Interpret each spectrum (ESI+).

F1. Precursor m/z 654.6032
# +++, >25%
226.9501 283.2636 [C18H35O2+] 311.2944 [C20H39O2+] 370.3325 [C22H44NO3+] 398.3640 [C24H48NO3+] 654.6054 [precursor]
# ++, 5-25%
90.9776 107.9662 158.9640 243.9427 269.2476 [C17H33O2+] 284.2665 297.2784 [C19H37O2+] 312.3015 371.3368 399.3687
# +, <5%
216.9209 311.2309 313.3069 362.9278 416.3705 652.4456
Assignment: Likely formula C40H79NO5 ([M+H]+, ion C40H80NO5+). Likely class: Fatty Acyls. Confidence 0.72. Eluted at 647 s.
Possible structures for C40H79NO5 [M+H]+ (probability): CCCCCCCCCCCCCCCCCC(=O)OCCN(CCO)CCOC(=O)CCCCCCCCCCCCCCC (in silico) (0.22); something else (0.78)

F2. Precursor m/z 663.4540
# +++, >25%
158.9646 226.9510 283.2633 311.2943 495.2647 [C30H40O4P+] 496.2698 551.3296 [C34H48O4P+] 552.3342 607.3930 [C38H56O4P+ (loss of C4H8)] 663.4564 [precursor]
# ++, 5-25%
90.9754 216.9251 226.9228 265.9622 362.9337 383.1436 439.2027 [C26H32O4P+] 440.2060 497.2768 608.3913
# +, <5%
363.1792 609.3955
Assignment: [M+H]+ of C42H63O4P; best candidate, uncertain: Tris(2,4-di-tert-butylphenyl)phosphate, CC(C)(C)c1ccc(OP(=O)(Oc2ccc(C(C)(C)C)cc2C(C)(C)C)Oc2ccc(C(C)(C)C)cc2C(C)(C)C)c(C(C)(C)C)c1. Confidence 0.61. Eluted at 680 s.
Possible structures for C42H63O4P [M+H]+ (probability): Tris(2,4-di-tert-butylphenyl)phosphate, CC(C)(C)c1ccc(OP(=O)(Oc2ccc(C(C)(C)C)cc2C(C)(C)C)Oc2ccc(C(C)(C)C)cc2C(C)(C)C)c(C(C)(C)C)c1 (0.61); tris(3,5-ditert-butylphenyl) phosphate, CC(C)(C)c1cc(OP(=O)(Oc2cc(C(C)(C)C)cc(C(C)(C)C)c2)Oc2cc(C(C)(C)C)cc(C(C)(C)C)c2)cc(C(C)(C)C)c1 (0.04); something else (0.35)

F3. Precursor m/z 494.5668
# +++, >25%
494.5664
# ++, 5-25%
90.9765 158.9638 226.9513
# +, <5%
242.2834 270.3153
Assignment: Reads as inorganic or metal-containing ion. This scan alone may not settle the call. Confidence 0.73. Eluted at 688 s.

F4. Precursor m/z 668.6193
# +++, >25%
226.9510 283.2631 [C18H35O2+] 311.2947 [C20H39O2+] 668.6194 [precursor]
# ++, 5-25%
158.9641 265.9618 284.2667 312.2981
# +, <5%
90.9775 285.2718 294.9386
Assignment: Ion formula probably C41H82NO5+. Eluted at 694 s.

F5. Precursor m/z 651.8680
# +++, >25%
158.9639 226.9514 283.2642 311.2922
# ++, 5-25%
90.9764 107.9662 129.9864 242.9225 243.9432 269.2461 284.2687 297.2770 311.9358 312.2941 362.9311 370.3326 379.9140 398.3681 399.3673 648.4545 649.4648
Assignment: Reads as inorganic or metal-containing ion. This scan alone may not settle the call. Confidence 0.78. Eluted at 709 s.

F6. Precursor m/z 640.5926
# +++, >25%
255.2331 283.2632 [C18H35O2+] 311.2938 [C20H39O2+] 640.5887 [precursor]
# ++, 5-25%
129.9874 158.9653 197.9770 226.9519 265.9638 284.2665 312.3004 638.6036
# +, <5%
264.2694 283.2143 285.2734
Assignment: Ion formula probably C39H78NO5+. Eluted at 716 s.

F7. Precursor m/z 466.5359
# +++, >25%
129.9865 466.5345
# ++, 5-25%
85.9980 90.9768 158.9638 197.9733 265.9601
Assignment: Reads as inorganic or metal-containing ion. Confidence 0.80. Eluted at 721 s.

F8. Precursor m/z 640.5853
# +++, >25%
255.2316 [C16H31O2+] 283.2628 [C18H35O2+] 311.2939 [C20H39O2+] 640.5859 [precursor]
# ++, 5-25%
158.9639 226.9509 256.2349 284.2666 312.2966
# +, <5%
216.9188 243.9397 285.2682 638.6077
Assignment: Ion formula probably C39H78NO5+. Eluted at 730 s.

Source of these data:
Sample origin: Mus musculus
Mass spectrometer: impact
Preparation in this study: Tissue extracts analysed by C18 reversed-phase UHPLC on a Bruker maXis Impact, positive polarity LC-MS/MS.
Treatment: Candida colonization
Method: C18 RP-UHPLC positive maXis Impact
Material: uterus
